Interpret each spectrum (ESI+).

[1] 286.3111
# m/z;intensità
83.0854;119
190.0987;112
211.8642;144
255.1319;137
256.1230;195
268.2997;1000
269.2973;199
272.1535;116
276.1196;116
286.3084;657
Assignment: Probably SPB 18:0;O, C18H39NO, as [M+H]+. Retention time: 439 s.

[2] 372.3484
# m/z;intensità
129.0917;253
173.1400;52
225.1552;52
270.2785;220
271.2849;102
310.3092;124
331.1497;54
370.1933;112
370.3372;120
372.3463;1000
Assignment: Ranked ion formulas (unconfirmed): C22H46NO3+ (39% of fragment height). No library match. Retention time: 440 s.

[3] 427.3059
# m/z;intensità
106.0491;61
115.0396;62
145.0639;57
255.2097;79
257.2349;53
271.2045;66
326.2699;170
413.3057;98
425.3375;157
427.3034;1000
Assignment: Fragments with one fitting formula: 115.0396 C5H7O3+, 106.0491 C3H8NO3+. No formula scored well. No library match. Retention time: 441 s.

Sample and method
Organism or sample type: Mus musculus
MS platform: maXis
Preparation in this study: Tissue and fecal extracts in solvent, with extraction solvent blanks, pooled QC and dilution series; LC-MS on a maXis QTOF.
Sample: treatment: Streptococcus with PIC; material: cecum
Dataset: CalTech murine model autism study
Keywords: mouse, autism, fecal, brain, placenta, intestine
